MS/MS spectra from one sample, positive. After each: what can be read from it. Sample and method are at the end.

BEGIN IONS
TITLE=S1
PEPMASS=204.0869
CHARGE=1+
85.0286 28 C4H5O2+ loss of C4H9NO3
96.0445 8 C5H6NO+ loss of C3H8O4
98.0602 9 C5H8NO+ loss of C3H6O4
126.0551 27 C6H8NO2+ loss of C2H6O3
128.9509 26
138.0551 100 C7H8NO2+ loss of CH6O3
144.0657 36 C6H10NO3+ loss of C2H4O2
146.9615 8
168.0657 14 C8H10NO3+ loss of 2 H2O
186.0765 8 C8H12NO4+ loss of H2O
END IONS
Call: [M+H-H2O]+ of C8H15NO6; probably N-acetylglucosamine, CC(=O)NC1C(O)OC(CO)C(O)C1O or a near isomer. RT = 0.8 min.
Ranked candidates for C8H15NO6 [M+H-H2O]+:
  N-acetylglucosamine, CC(=O)NC1C(O)OC(CO)C(O)C1O (43%)
  N-Acetyl-D-Mannosamine, CC(=O)NC(C=O)C(O)C(O)C(O)CO (5%)
  none of these (52%)

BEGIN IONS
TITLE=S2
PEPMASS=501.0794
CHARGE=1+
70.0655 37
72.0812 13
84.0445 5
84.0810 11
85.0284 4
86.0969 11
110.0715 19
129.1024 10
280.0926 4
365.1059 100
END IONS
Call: Small ions: 129.1024 C6H13N2O+, 110.0715 C5H8N3+, 86.0969 C5H12N+, 84.0810 C5H10N+, 72.0812 C4H10N+, 70.0655 C4H8N+. No confident formula. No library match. RT = 0.6 min

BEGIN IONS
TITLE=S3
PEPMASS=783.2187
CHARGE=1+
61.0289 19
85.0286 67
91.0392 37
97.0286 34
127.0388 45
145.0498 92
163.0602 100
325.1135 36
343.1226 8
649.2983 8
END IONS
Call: Small ions: 145.0498 C6H9O4+, 127.0388 C6H7O3+, 97.0286 C5H5O2+, 91.0392 C3H7O3+, 85.0286 C4H5O2+, 61.0289 C2H5O2+. No confident formula. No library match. RT = 0.8 min

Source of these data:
MS platform: Q Exactive
Sample metadata: material: Cheese; method: reverse phase C18, positive ESI, Q Exactive; extract: methanol-water 1:1
Project: Burger ingredients common human diet
